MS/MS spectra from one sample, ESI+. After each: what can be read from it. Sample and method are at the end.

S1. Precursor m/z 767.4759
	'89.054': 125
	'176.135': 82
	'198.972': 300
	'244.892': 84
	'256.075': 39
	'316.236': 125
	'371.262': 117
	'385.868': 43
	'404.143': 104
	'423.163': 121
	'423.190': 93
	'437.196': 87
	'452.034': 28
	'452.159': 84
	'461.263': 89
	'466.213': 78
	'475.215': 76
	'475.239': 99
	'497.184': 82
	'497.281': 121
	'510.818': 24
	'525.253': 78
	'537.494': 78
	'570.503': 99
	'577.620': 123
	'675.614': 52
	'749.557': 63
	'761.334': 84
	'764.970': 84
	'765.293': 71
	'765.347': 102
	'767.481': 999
Ion formula probably C40H73NaO10P+. A better scan would help confirm this. RT 8.5 min.

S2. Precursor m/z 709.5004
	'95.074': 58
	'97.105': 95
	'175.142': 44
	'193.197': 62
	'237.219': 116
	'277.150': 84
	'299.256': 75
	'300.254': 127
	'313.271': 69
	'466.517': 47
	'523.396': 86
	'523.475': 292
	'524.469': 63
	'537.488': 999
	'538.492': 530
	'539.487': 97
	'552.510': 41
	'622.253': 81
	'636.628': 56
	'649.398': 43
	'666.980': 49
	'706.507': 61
Ion C37H74O10P+, likely [M+H]+ of C37H73O10P; structure open. RT 9.6 min.
Peaks: 237.219: C16H29O+; 299.256: C18H35O3+; 313.271: C19H37O3+; 523.475: C33H63O4+; 537.488: C34H65O4+

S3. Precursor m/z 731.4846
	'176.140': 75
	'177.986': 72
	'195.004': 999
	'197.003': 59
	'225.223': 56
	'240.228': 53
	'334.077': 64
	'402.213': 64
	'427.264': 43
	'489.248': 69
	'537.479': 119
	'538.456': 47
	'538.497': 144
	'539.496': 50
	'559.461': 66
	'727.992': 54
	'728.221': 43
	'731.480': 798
Ion C37H73NaO10P+, likely [M+Na]+ of C37H73O10P; structure open. A better scan would help confirm this. RT 9.8 min.

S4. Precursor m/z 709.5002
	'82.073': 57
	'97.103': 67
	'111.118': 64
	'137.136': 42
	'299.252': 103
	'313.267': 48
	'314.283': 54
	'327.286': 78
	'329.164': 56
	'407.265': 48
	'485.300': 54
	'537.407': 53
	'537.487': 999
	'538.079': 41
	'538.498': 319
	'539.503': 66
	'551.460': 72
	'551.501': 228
Ion C37H74O10P+, likely [M+H]+ of C37H73O10P; structure open. RT 8.7 min.
Peaks: 327.286: C20H39O3+; 537.487: C34H65O4+; 551.501: C35H67O4+

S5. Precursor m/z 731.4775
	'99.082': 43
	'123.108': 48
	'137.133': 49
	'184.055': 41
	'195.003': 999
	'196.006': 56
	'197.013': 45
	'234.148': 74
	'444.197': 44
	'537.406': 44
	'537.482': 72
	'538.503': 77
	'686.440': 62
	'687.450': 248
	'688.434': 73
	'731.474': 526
Ion formula probably C37H73NaO10P+. RT 9.2 min.
Peaks: 99.082: C6H11O+; 137.133: C10H17+; 731.474: C37H73NaO10P+ (precursor)

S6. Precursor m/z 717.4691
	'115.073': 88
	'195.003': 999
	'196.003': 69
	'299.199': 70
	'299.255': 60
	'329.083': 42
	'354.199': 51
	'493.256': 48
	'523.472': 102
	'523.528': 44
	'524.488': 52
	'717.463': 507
Ion formula probably C36H71NaO10P+. RT 9.4 min.
Peaks: 115.073: C6H11O2+; 299.255: C18H35O3+; 717.463: C36H71NaO10P+ (precursor)

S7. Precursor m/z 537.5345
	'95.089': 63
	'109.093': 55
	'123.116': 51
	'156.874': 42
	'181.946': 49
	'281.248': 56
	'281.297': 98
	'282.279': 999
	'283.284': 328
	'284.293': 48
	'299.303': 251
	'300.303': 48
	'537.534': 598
Tentatively N-[2-(hexadecanoylamino)ethyl]hexadecanamide, CCCCCCCCCCCCCCCC(=O)NCCNC(=O)CCCCCCCCCCCCCCC or a related isomer (C34H68N2O2, [M+H]+). RT 8.5 min.
Possible structures for C34H68N2O2 [M+H]+ (probability): N-[2-(hexadecanoylamino)ethyl]hexadecanamide, CCCCCCCCCCCCCCCC(=O)NCCNC(=O)CCCCCCCCCCCCCCC 0.65; other 0.35
Peaks: 123.116: C9H15+; 281.248: C18H33O2+; 282.279: C18H36NO+; 284.293: C18H38NO+; 299.303: C18H39N2O+; 537.534: C34H69N2O2+ (precursor)

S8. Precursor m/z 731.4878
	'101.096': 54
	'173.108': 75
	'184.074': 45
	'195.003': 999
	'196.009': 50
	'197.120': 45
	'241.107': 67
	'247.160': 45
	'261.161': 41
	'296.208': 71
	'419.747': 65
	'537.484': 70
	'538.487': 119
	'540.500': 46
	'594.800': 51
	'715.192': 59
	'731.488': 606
Ion formula probably C37H73NaO10P+. A better scan would help confirm this. RT 8.6 min.
Peaks: 101.096: C6H13O+; 241.107: C12H17O5+; 731.488: C37H73NaO10P+ (precursor)

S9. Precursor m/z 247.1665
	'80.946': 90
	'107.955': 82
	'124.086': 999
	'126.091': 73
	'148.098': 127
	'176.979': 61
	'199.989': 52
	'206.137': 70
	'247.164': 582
Ion formula probably C12H19N6+. A better scan would help confirm this. RT 9.9 min.
Peaks: 124.086: C6H10N3+; 206.137: C10H16N5+ (loss of C2H3N); 247.164: C12H19N6+ (precursor)

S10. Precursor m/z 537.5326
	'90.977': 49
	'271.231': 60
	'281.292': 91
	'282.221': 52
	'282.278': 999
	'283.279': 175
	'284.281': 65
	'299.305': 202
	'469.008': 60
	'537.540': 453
Tentatively N-[2-(hexadecanoylamino)ethyl]hexadecanamide, CCCCCCCCCCCCCCCC(=O)NCCNC(=O)CCCCCCCCCCCCCCC or a related isomer (C34H68N2O2, [M+H]+). RT 8.6 min.
Possible structures for C34H68N2O2 [M+H]+ (probability): N-[2-(hexadecanoylamino)ethyl]hexadecanamide, CCCCCCCCCCCCCCCC(=O)NCCNC(=O)CCCCCCCCCCCCCCC 0.65; other 0.35
Peaks: 281.292: C18H37N2+; 282.278: C18H36NO+; 299.305: C18H39N2O+

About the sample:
Source: Staphylococcus aureus
Mass spectrometer: maXis
Preparation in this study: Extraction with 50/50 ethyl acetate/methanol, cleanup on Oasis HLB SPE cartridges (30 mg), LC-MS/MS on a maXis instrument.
Sample metadata: extract: ethyl acetate/methanol 50/50, SPE Oasis HLB; clinical group: atopic dermatitis; material: bacterial isolate extract
Project: Staphylococcus aureus with Solid Phase Extraction
